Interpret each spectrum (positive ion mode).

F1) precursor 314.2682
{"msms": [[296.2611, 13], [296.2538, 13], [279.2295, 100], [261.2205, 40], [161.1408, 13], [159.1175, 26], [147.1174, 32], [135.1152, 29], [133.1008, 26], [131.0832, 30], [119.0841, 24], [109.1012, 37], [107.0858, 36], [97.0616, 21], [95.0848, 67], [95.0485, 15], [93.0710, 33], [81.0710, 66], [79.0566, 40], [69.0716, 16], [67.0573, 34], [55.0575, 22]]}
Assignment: Composition C18H36NO3+; not identified further. RT 5.9 min.
Annotated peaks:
261.2205 C18H29O+ (2 H2O + NH3 lost)
159.1175 C12H15+
147.1174 C11H15+
133.1008 C10H13+
109.1012 C8H13+
107.0858 C8H11+
95.0848 C7H11+
95.0485 C6H7O+
93.0710 C7H9+
81.0710 C6H9+

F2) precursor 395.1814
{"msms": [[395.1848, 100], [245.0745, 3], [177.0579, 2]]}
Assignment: Composition C22H28NaO5+; not identified further. This ion alone may not settle the call. RT 5.8 min.

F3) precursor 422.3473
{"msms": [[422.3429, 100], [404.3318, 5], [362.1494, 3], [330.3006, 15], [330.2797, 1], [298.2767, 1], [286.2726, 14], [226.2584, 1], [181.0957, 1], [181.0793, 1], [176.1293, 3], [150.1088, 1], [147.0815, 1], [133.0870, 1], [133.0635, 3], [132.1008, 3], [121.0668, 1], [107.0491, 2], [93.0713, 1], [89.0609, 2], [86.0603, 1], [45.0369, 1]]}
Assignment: By mass alone: 133.0870 C6H13O3+, 89.0609 C4H9O2+, 86.0603 C4H8NO+. RT 5.8 min.

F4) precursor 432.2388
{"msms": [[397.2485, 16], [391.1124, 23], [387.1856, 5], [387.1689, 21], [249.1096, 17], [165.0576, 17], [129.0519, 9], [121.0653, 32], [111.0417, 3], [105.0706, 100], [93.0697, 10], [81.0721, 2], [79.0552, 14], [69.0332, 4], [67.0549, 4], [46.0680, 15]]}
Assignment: Tentative composition C24H34NO6+. This scan alone may not settle the call. RT 5.7 min.
Annotated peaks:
165.0576 C12H7N+•
121.0653 C8H9O+
105.0706 C8H9+
93.0697 C7H9+
79.0552 C6H7+
69.0332 C4H5O+
67.0549 C5H7+

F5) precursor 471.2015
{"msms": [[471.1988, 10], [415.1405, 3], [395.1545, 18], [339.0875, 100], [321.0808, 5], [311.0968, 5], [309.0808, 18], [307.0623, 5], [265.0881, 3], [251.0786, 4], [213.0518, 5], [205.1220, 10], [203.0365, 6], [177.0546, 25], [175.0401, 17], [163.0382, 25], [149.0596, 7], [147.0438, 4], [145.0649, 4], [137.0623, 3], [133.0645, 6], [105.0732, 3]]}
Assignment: Tentative composition C26H31O8+. RT 5.7 min.
Annotated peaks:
471.1988 precursor
339.0875 C19H15O6+
205.1220 C13H17O2+
177.0546 C10H9O3+
175.0401 C10H7O3+
163.0382 C9H7O3+
149.0596 C9H9O2+
133.0645 C9H9O+

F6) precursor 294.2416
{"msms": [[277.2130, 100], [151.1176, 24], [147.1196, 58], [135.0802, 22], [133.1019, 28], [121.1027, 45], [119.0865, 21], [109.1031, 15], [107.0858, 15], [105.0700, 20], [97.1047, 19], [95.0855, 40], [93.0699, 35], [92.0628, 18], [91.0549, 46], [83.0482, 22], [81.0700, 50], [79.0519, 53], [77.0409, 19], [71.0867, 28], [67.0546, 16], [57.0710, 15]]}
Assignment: Tentative composition C18H32NO2+. RT 5.9 min.
Annotated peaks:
135.0802 C9H11O+
133.1019 C10H13+
119.0865 C9H11+
107.0858 C8H11+
105.0700 C8H9+
95.0855 C7H11+
93.0699 C7H9+
92.0628 C7H8+•
91.0549 C7H7+
83.0482 C5H7O+
81.0700 C6H9+
71.0867 C5H11+
67.0546 C5H7+
57.0710 C4H9+

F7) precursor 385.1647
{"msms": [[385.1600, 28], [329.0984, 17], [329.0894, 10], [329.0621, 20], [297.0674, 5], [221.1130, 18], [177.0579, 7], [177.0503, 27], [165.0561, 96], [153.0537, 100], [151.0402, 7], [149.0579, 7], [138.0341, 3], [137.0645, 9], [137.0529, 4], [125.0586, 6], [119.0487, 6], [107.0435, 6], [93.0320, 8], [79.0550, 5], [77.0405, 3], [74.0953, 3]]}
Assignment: Composition C22H25O6+; not identified further. This scan alone may not settle the call. RT 5.7 min.

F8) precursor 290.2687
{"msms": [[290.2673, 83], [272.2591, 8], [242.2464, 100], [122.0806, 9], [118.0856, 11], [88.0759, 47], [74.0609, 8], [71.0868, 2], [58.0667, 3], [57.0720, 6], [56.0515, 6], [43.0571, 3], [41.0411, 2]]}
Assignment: Ion C16H36NO3+, likely [M+H]+ of C16H35NO3; structure open. RT 5.9 min.

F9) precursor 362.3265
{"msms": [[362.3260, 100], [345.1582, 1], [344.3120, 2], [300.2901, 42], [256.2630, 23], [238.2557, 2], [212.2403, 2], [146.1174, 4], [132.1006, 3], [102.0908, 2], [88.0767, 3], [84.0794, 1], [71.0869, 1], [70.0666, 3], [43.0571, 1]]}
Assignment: Tentatively CCCCCCCCCCCCN(CCOCCO)CCOCCO or a related isomer (C20H43NO4, [M+H]+). RT 5.7 min.
Annotated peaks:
362.3260 precursor
300.2901 C18H38NO2+ (C2H6O2 lost)
256.2630 C16H34NO+
146.1174 C7H16NO2+
88.0767 C4H10NO+
Candidates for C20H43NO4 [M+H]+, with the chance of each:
CCCCCCCCCCCCN(CCOCCO)CCOCCO, p=0.55
something else, p=0.45

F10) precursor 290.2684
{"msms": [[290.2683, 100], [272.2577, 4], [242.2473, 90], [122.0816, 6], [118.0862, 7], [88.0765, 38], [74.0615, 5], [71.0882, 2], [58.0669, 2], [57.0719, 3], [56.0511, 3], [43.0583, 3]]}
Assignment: Ion C16H36NO3+, likely [M+H]+ of C16H35NO3; structure open. RT 5.9 min.
Annotated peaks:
290.2683 precursor
272.2577 C16H34NO2+ (H2O lost)
242.2473 C15H32NO+ (CH4O2 lost)
122.0816 C4H12NO3+
118.0862 C5H12NO2+
88.0765 C4H10NO+
Candidates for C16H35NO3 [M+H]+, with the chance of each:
N,N-bis(2-hydroxyethyl)dodecan-1-amine oxide, CCCCCCCCCCCC[N+]([O-])(CCO)CCO, p=0.49
something else, p=0.51

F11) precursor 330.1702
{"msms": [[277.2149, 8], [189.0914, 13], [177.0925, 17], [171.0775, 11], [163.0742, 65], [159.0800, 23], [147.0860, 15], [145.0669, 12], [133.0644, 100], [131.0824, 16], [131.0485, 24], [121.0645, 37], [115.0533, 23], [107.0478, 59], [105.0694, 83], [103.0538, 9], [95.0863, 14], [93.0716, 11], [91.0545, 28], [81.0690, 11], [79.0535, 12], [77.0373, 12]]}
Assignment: Tentatively c1cc(OCC2CO2)ccc1Cc1ccc(OCC2CO2)cc1 or a related isomer (C19H20O4, [M+NH4]+). RT 5.9 min.
Annotated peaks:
189.0914 C12H13O2+
159.0800 C11H11O+
133.0644 C9H9O+
131.0485 C9H7O+
121.0645 C8H9O+
105.0694 C8H9+
103.0538 C8H7+
95.0863 C7H11+
91.0545 C7H7+
81.0690 C6H9+
79.0535 C6H7+
Candidates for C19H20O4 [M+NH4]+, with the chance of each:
c1cc(OCC2CO2)ccc1Cc1ccc(OCC2CO2)cc1, p=0.30
c1ccc(OCC2CO2)c(Cc2ccccc2OCC2CO2)c1, p=0.12
c1ccc(OCC2CO2)c(Cc2ccc(OCC3CO3)cc2)c1, p=0.07
something else, p=0.51

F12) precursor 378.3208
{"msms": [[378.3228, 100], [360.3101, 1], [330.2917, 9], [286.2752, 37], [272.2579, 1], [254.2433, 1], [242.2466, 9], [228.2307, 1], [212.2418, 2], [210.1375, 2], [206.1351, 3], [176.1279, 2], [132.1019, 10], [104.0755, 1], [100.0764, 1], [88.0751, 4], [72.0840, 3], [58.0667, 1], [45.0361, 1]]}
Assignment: Composition C20H44NO5+; not identified further. This scan alone may not settle the call. RT 5.9 min.
Annotated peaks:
378.3228 precursor
286.2752 C17H36NO2+ (C3H8O3 lost)
242.2466 C15H32NO+
176.1279 C8H18NO3+
132.1019 C6H14NO2+
88.0751 C4H10NO+
Candidates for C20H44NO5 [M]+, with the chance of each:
CCCCCCCCCCCC[N+](CCO)(CC(O)CO)CC(O)CO (in silico), p=0.16
something else, p=0.84

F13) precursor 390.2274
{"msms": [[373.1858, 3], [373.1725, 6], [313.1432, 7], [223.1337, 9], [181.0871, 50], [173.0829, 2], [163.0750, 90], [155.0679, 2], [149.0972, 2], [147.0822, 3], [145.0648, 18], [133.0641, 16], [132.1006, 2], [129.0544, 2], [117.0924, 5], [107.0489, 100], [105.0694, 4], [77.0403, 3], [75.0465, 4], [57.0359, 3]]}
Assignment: Ion C22H32NO5+, likely [M+NH4]+ of C22H28O5; structure open. Class: Benzene and substituted derivatives. RT 5.9 min.
Annotated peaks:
313.1432 C19H21O4+ (C3H11NO lost)
223.1337 C13H19O3+
181.0871 C10H13O3+
163.0750 C10H11O2+
145.0648 C10H9O+
133.0641 C9H9O+
107.0489 C7H7O+
105.0694 C8H9+
Candidates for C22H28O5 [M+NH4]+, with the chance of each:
CC(C)OCC(O)COc1ccc(Cc2ccc(OCC3CO3)cc2)cc1 (in silico), p=0.16
something else, p=0.84

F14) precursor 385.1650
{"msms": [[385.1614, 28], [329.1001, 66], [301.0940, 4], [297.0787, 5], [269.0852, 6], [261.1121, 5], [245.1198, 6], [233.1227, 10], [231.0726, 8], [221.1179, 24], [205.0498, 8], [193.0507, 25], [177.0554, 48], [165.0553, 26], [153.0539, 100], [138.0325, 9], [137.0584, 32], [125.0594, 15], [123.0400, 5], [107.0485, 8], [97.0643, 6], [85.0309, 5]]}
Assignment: Ion C22H25O6+, likely [M+H]+ of C22H24O6; structure open. RT 5.7 min.
Annotated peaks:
385.1614 precursor
261.1121 C15H17O4+
221.1179 C13H17O3+
205.0498 C11H9O4+
193.0507 C10H9O4+
177.0554 C10H9O3+
165.0553 C9H9O3+
153.0539 C8H9O3+
125.0594 C7H9O2+
107.0485 C7H7O+
97.0643 C6H9O+
Candidates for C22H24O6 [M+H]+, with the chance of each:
COc1cc2c(cc1O)C1COc3cc4c(c(OC)c3C1O2)CCC(C)(C)O4, p=0.10
COc1cc2c(cc1O)C1COc3cc(OC)c4c(c3C1O2)OC(C)(C)CC4, p=0.05
COc1ccc2c(c1)OC1c3c(cc(O)c(CC=C(C)C)c3OC)OCC21O, p=0.03
something else, p=0.82

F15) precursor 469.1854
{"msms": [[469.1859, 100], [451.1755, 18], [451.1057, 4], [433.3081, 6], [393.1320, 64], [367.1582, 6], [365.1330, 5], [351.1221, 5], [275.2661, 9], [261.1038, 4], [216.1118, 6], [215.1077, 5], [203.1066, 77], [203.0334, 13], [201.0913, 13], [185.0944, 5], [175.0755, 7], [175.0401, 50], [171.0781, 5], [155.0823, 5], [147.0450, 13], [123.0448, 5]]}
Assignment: Tentative composition C26H29O8+. RT 5.8 min.
Annotated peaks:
469.1859 precursor
451.1755 C26H27O7+ (H2O lost)
393.1320 C23H21O6+ (C3H8O2 lost)
351.1221 C21H19O5+
215.1077 C14H15O2+
203.1066 C13H15O2+
203.0334 C11H7O4+
201.0913 C13H13O2+
175.0755 C11H11O2+
175.0401 C10H7O3+
147.0450 C9H7O2+
123.0448 C7H7O2+

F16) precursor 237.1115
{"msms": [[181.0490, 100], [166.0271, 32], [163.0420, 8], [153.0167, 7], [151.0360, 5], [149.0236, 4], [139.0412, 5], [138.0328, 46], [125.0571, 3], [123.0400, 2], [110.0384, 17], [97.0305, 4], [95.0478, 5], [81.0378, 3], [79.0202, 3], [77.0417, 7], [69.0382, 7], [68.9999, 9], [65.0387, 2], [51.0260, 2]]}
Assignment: Tentative composition C13H17O4+. This scan alone may not settle the call. RT 5.9 min.
Annotated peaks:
181.0490 C9H9O4+ (C4H8 lost)
166.0271 C8H6O4+•
Candidates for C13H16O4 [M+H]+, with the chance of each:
Butyl methyl phthalate, CCCCOC(=O)c1ccccc1C(=O)OC, p=0.18
something else, p=0.82

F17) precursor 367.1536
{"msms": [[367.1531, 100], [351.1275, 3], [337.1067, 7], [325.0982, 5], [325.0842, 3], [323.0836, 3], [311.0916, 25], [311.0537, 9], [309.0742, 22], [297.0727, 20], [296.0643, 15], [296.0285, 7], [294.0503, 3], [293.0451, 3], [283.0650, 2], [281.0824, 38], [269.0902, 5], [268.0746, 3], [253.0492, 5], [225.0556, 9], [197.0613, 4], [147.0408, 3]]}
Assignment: Tentative composition C22H23O5+. This scan alone may not settle the call. RT 5.7 min.
Annotated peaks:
367.1531 precursor
337.1067 C20H17O5+ (C2H6 lost)
311.0916 C18H15O5+ (C4H8 lost)
309.0742 C18H13O5+ (C4H10 lost)
281.0824 C17H13O4+ (C5H10O lost)
253.0492 C15H9O4+
225.0556 C14H9O3+
197.0613 C13H9O2+

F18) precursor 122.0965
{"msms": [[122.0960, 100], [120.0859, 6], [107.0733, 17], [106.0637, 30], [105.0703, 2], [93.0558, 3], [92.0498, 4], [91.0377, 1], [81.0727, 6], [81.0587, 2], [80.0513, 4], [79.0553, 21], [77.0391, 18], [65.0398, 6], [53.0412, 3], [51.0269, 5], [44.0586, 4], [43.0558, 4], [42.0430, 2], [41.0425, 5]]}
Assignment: Composition C8H12N+; not identified further. This scan alone may not settle the call. RT 5.9 min.

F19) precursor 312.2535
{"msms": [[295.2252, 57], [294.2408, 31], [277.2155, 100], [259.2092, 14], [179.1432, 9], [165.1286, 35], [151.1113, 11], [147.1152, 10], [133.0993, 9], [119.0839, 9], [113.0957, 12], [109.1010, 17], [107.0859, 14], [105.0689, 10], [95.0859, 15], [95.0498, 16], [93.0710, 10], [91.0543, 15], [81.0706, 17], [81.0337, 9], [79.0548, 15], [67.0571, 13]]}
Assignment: Ion C18H34NO3+, likely [M+NH4]+ of C18H30O3; structure open. RT 5.7 min.
Annotated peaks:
277.2155 C18H29O2+ (H2O + NH3 lost)
179.1432 C12H19O+
165.1286 C11H17O+
151.1113 C10H15O+
113.0957 C7H13O+
109.1010 C8H13+
107.0859 C8H11+
95.0859 C7H11+
95.0498 C6H7O+
93.0710 C7H9+
91.0543 C7H7+
81.0706 C6H9+
81.0337 C5H5O+
79.0548 C6H7+
Candidates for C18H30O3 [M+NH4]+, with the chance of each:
8-(5-hexylfuran-2-yl)octanoic acid, CCCCCCc1ccc(CCCCCCCC(=O)O)o1, p=0.42
5-pentyl-2-furannonanoic acid, CCCCCc1ccc(CCCCCCCCC(=O)O)o1, p=0.04
something else, p=0.54

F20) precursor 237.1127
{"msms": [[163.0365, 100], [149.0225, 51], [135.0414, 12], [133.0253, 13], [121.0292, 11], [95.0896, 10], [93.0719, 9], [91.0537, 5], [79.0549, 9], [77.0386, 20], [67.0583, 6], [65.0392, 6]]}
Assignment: Composition C13H17O4+; not identified further. This scan alone may not settle the call. Some main peaks are unassigned, so the spectrum may be mixed. RT 5.7 min.

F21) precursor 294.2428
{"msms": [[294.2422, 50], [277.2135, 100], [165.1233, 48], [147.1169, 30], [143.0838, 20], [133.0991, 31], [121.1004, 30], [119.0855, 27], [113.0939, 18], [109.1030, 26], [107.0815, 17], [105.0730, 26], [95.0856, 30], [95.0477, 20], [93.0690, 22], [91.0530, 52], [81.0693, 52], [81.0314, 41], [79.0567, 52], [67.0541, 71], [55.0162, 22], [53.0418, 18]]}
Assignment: Composition C18H32NO2+; not identified further. This scan alone may not settle the call. RT 5.7 min.

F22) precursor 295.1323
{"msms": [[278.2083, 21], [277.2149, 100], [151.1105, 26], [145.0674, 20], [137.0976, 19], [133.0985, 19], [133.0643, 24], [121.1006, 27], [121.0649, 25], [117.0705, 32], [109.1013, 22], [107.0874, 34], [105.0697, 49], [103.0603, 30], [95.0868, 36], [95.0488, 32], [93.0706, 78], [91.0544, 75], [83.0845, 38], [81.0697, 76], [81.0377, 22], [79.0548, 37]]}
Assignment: Tentative composition C19H19O3+. This scan alone may not settle the call. RT 5.7 min.
Annotated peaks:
133.0643 C9H9O+
121.1006 C9H13+
121.0649 C8H9O+
117.0705 C9H9+
109.1013 C8H13+
105.0697 C8H9+
95.0488 C6H7O+
93.0706 C7H9+
91.0544 C7H7+
81.0697 C6H9+
79.0548 C6H7+

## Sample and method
Source given for the study: unidentified soil organisms
Instrument: TripleTOF 5600
Study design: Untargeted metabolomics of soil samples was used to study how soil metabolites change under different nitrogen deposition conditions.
Material: soil
Method: positive mode, TripleTOF 5600
Dataset: Nitrogen deposition soil samples
Tags: untargeted soil metabolomics
